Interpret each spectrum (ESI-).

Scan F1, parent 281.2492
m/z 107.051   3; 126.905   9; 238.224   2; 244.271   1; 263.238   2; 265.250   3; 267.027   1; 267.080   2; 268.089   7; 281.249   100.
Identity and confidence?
Ion formula C18H33O2-; adduct and structure open. Possibly formed in the source. Retention time: 691 s.

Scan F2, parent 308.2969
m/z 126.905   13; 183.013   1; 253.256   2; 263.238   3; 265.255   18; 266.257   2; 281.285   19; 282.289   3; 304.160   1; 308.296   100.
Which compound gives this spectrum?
Neutral losses: HCN to 281.285, C2H7N to 263.238. No formula scored well. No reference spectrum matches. Retention time: 691 s.

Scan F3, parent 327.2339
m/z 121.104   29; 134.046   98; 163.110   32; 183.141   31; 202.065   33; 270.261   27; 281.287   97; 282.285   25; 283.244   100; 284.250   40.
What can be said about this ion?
Neutral losses: CO2 to 283.244. No formula scored well. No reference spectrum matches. Retention time: 691 s.

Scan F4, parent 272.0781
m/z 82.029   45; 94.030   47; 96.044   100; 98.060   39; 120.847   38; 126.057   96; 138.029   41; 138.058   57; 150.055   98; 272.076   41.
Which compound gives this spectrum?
Neutral losses: C6H8O6 to 96.044. No formula scored well. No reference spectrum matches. Retention time: 691 s.

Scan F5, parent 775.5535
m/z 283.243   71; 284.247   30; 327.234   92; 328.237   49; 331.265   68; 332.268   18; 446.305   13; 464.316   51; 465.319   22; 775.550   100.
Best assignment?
A weak lead: PE O-40:7, C45H78NO7P, [M-H]-. What was isolated is the M+1 isotope of that ion. Estimated probability 0.51. The spectrum may be mixed. Retention time: 694 s.

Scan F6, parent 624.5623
m/z 263.238   26 C18H31O-; 282.280   24 C18H36NO-; 308.297   51 C20H38NO-; 534.527   40 C35H68NO2-; 564.531   53 C36H70NO3-; 564.543   79; 564.577   32; 564.687   28; 565.542   100; 566.544   51.
Which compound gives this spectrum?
A weak lead: Cer 36:1;O2, C36H71NO3, [M+CH3COO]-. Estimated probability 0.86. Retention time: 696 s.

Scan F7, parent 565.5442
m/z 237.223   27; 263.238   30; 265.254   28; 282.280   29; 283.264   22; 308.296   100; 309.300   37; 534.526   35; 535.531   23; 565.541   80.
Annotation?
A weak lead: Cer 36:1;O2, C36H71NO3, [M-H]-. What was isolated is the M+1 isotope of that ion. Estimated probability 0.59. The spectrum may be mixed. Retention time: 696 s.

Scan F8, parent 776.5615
m/z 283.243   23 C21H31-; 284.247   15; 327.233   37; 328.237   25; 331.265   58 C22H35O2-; 332.268   17; 464.315   8 C23H47NO6P-; 465.319   9; 466.329   10; 776.560   100 C45H79NO7P- (precursor).
Annotation?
Ion C45H79NO7P-, likely [M-H]- of C45H80NO7P; structure open. Class: Glycerophospholipids. Estimated probability 0.96. Retention time: 696 s.

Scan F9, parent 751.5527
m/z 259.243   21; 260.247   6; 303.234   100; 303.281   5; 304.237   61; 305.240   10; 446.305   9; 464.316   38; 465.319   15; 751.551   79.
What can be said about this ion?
A weak lead: PE O-38:5, C43H78NO7P, [M-H]-. What was isolated is the M+1 isotope of that ion. Estimated probability 0.52. Retention time: 697 s.

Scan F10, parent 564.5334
m/z 237.223   32 C16H29O-; 263.238   33 C18H31O-; 265.254   29 C18H33O-; 282.280   34 C18H36NO-; 283.264   24 C18H35O2-; 308.297   94 C20H38NO-; 309.300   30; 532.511   23 C35H66NO2-; 534.527   45 C35H68NO2-; 564.538   100 C36H70NO3- (precursor).
Best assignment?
Tentative composition C36H70NO3-. This ion alone may not settle the call. Estimated probability 0.81. The spectrum may be mixed. Retention time: 698 s.

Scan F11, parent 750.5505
m/z 259.243   30 C19H31-; 303.230   62 C20H31O2-; 303.240   45; 303.306   10 C22H39-; 304.237   63; 305.240   10; 446.305   14 C23H45NO5P-; 464.316   56 C23H47NO6P-; 465.319   18; 750.548   100 C43H77NO7P- (precursor).
Identity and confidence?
Ion formula C43H77NO7P-; adduct and structure open. Class: Glycerophospholipids. Estimated probability 0.99. The spectrum may be mixed. Retention time: 699 s.

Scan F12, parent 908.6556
m/z 96.960   100 HO4S-; 241.002   29 C6H9O8S-; 568.281   23 C25H46NO11S-; 569.284   31; 906.889   23; 907.060   30; 907.147   49.
Annotation?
A weak lead: SHexCer 42:0;O3, C48H95NO12S, [M-H]-. Estimated probability 0.60. The spectrum may be mixed. Retention time: 713 s.

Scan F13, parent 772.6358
m/z 101.024   6 C4H5O3-; 255.233   77 C16H31O2-; 256.236   9; 309.280   6 C20H37O2-; 310.283   6; 477.344   46 C25H49O8-; 478.347   8; 592.569   31 C38H74NO3-; 593.573   14; 772.633   100 C44H86NO9- (precursor).
Annotation?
Tentative composition C44H86NO9-. This ion alone may not settle the call. Estimated probability 0.53. Retention time: 722 s.

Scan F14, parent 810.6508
m/z 89.024   4 C3H5O3-; 101.024   5 C4H5O3-; 113.024   3 C5H5O3-; 119.035   3 C4H7O4-; 630.585   29 C41H76NO3-; 631.588   14; 632.593   7; 633.604   3; 648.598   4 C41H78NO4-; 810.649   100 C47H88NO9- (precursor).
Which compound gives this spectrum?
Probably HexCer 41:2;O3, C47H89NO9, as [M-H]-. Estimated probability 0.76. Retention time: 744 s.

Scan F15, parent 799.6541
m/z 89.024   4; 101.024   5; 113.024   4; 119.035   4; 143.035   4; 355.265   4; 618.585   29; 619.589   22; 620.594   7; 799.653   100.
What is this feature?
Probably HexCer 40:1;O3, C46H89NO9, as [M-H]-. What was isolated is the M+1 isotope of that ion. Estimated probability 0.89. Retention time: 752 s.

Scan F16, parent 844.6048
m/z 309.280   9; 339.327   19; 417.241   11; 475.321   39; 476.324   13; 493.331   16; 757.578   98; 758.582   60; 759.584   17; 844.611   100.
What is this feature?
No formula scored well. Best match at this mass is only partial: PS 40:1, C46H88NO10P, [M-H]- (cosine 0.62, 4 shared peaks). The spectrum may be mixed. Retention time: 752 s.

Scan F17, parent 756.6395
m/z 255.233   59 C16H31O2-; 256.236   11; 281.248   11 C18H33O2-; 283.264   100 C18H35O2-; 284.268   21; 339.327   18 C22H43O2-; 475.320   20; 493.329   8; 594.584   7 C38H76NO3-; 756.639   39 C44H86NO8- (precursor).
Annotation?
Ion C44H86NO8-, likely [M-H]- of C44H87NO8; structure open. Estimated probability 0.86. Retention time: 752 s.

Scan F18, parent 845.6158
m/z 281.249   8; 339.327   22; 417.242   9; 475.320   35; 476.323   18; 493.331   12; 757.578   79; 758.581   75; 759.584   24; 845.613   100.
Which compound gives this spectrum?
Probably PS 40:1, C46H88NO10P, as [M-H]-. What was isolated is the M+1 isotope of that ion. Estimated probability 0.87. Retention time: 755 s.

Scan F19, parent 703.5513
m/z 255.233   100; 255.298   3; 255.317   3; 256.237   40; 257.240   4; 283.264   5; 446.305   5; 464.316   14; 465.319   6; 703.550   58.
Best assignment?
Probably PE O-34:1, C39H78NO7P, as [M-H]-. What was isolated is the M+1 isotope of that ion. Estimated probability 0.84. Retention time: 759 s.

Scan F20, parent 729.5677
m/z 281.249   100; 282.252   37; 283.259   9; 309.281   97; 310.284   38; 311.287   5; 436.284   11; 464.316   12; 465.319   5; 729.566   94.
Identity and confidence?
Probably PE O-36:2, C41H80NO7P, as [M-H]-. What was isolated is the M+1 isotope of that ion. Estimated probability 0.76. Retention time: 765 s.

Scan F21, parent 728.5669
m/z 281.250   100 C18H33O2-; 281.276   8; 282.252   47; 283.259   10; 309.281   65 C20H37O2-; 310.284   19; 446.305   8 C23H45NO5P-; 464.316   27 C23H47NO6P-; 465.320   8; 728.563   99 C41H79NO7P- (precursor).
Which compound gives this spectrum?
Ion C41H79NO7P-, likely [M-H]- of C41H80NO7P; structure open. Class: Glycerophospholipids. Estimated probability 0.95. The spectrum may be mixed. Retention time: 770 s.

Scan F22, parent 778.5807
m/z 287.275   5 C21H35-; 331.265   96 C22H35O2-; 331.360   2; 332.268   38; 333.271   5; 446.305   5 C23H45NO5P-; 464.316   21 C23H47NO6P-; 465.319   6; 778.579   100 C45H81NO7P- (precursor).
Best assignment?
A weak lead: PE O-40:5, C45H82NO7P, [M-H]-. Estimated probability 0.57. Retention time: 770 s.

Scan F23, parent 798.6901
m/z 89.024   17 C3H5O3-; 101.024   16 C4H5O3-; 113.024   15 C5H5O3-; 119.035   15 C4H7O4-; 355.322   11 C22H43O3-; 618.586   100 C40H76NO3-; 619.589   67; 620.592   18; 636.596   18 C40H78NO4-; 798.695   13.
Annotation?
A weak lead: HexCer 41:0;O2, C47H93NO8, [M-H]-. Estimated probability 0.56. The spectrum may be mixed. Retention time: 774 s.

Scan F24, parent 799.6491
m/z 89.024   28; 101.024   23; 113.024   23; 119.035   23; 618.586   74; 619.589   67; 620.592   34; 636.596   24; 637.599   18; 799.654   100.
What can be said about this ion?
A weak lead: HexCer 40:1;O3, C46H89NO9, [M-H]-. What was isolated is the M+1 isotope of that ion. Estimated probability 0.68. The spectrum may be mixed. Retention time: 786 s.

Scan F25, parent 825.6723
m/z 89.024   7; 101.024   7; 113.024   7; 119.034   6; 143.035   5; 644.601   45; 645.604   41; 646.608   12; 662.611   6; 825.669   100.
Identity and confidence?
Probably HexCer 42:2;O3, C48H91NO9, as [M-H]-. What was isolated is the M+1 isotope of that ion. Estimated probability 0.87. The spectrum may be mixed. Retention time: 786 s.

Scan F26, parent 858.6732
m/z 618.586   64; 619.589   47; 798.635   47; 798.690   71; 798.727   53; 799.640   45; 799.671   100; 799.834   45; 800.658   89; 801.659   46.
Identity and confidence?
Probably HexCer 40:1;O3, C46H89NO9, as [M+CH3COO]-. Retention time: 786 s.

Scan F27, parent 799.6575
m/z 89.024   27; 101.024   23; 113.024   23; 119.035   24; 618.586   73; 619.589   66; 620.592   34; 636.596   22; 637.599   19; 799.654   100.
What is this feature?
Neutral losses: C6H12O6 to 619.589. No formula scored well. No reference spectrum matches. The spectrum may be mixed. Retention time: 789 s.

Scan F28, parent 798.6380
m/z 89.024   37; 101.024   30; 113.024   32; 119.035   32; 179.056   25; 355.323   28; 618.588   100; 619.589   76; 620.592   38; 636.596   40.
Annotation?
Reads as multiply charged ion. This ion alone may not settle the call. Estimated probability 0.90. The spectrum may be mixed. Retention time: 789 s.

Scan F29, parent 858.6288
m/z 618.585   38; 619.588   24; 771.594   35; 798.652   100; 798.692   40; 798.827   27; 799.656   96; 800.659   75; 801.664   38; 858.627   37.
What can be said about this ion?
Ion formula C47H89NO10P-; adduct and structure open. The spectrum may be mixed. Retention time: 796 s.

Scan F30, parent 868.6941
m/z 808.663   97 C48H90NO8-; 808.689   49; 808.714   58; 808.749   39; 808.850   47; 809.663   58; 809.690   55 C49H93O8-; 810.677   100 C48H92NO8-; 811.680   35; 812.666   51 C47H90NO9-.
Identity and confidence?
Probably HexCer 42:2;O2, C48H91NO8, as [M+CH3COO]-. Estimated probability 0.86. Retention time: 800 s.

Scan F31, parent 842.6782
m/z 620.601   37 C40H78NO3-; 782.642   60; 782.665   95; 782.698   58; 782.732   37; 782.831   47; 783.647   60; 783.667   85 C47H91O8-; 784.662   100 C46H90NO8-; 785.664   32.
What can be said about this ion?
Ion C48H92NO10-, likely [M+CH3COO]- of C46H89NO8; structure open. Class: Sphingolipids. Estimated probability 0.76. Retention time: 800 s.

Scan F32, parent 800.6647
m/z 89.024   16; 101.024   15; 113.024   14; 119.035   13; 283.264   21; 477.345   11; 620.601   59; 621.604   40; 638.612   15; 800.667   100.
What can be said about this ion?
Neutral losses: C6H12O6 to 620.601. No formula scored well. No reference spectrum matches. The spectrum may be mixed. Retention time: 801 s.

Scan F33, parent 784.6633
m/z 89.024   8 C3H5O3-; 101.024   8 C4H5O3-; 113.024   9 C5H5O3-; 119.035   5 C4H7O4-; 143.035   5 C6H7O4-; 179.056   4 C6H11O6-; 620.600   4 C40H78NO3-; 621.604   22 C44H77O-; 622.607   9; 784.661   100 C46H90NO8- (precursor).
Best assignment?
Ion C46H90NO8-, likely [M-H]- of C46H91NO8; structure open. A better scan would help confirm this. Estimated probability 0.76. The spectrum may be mixed. Retention time: 801 s.

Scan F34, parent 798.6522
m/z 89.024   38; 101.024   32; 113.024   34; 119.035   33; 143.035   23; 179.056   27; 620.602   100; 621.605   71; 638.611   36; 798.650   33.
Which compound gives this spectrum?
No formula scored well. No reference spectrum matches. Retention time: 802 s.
